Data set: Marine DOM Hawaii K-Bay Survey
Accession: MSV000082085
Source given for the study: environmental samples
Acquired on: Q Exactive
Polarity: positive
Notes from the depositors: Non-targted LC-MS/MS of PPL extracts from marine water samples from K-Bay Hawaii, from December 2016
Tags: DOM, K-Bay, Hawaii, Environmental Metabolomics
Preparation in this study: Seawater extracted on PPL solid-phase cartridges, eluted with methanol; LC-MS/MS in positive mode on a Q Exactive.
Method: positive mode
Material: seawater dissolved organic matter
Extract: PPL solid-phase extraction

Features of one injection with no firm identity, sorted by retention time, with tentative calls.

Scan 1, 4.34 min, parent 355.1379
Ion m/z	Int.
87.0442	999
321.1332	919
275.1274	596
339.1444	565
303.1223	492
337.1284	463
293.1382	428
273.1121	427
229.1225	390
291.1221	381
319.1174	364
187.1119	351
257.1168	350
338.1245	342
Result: Reads as metal adduct ion. Confidence 0.67.

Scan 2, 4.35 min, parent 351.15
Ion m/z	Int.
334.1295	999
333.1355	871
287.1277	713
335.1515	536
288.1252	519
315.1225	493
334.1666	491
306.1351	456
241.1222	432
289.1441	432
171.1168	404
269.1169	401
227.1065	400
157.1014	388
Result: Reads as calcium adduct ion (CaC14H31O5S+). Confidence 0.57.

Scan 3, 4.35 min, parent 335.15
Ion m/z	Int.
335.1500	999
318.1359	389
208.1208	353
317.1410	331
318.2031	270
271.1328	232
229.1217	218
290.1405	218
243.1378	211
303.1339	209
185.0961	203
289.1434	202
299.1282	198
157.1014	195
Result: Reads as calcium adduct ion (CaC15H28O4Na+). Confidence 0.70.

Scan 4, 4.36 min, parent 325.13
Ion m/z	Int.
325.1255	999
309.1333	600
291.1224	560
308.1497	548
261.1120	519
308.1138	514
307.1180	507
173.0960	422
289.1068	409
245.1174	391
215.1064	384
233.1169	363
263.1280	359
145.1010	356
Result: Reads as calcium adduct ion (CaC13H23N3O4+). Confidence 0.70.

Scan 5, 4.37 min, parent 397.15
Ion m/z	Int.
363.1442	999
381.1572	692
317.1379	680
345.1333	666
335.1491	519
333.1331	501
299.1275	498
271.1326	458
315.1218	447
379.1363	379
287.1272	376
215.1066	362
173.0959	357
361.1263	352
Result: Reads as metal adduct ion. Confidence 0.77.

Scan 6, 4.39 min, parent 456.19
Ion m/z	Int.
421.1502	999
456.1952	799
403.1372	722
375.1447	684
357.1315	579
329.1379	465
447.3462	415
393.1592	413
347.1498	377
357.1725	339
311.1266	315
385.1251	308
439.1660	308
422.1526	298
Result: No confident match or formula.

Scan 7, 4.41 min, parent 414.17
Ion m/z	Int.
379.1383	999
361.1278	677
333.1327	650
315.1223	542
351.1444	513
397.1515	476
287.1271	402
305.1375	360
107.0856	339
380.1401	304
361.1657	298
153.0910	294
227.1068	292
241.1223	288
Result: Reads as metal adduct ion. Confidence 0.71.

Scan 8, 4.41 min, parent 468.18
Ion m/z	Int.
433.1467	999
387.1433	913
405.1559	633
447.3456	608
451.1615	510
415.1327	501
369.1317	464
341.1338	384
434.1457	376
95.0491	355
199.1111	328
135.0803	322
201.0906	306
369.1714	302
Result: Small ions: 95.0491 C6H7O+.
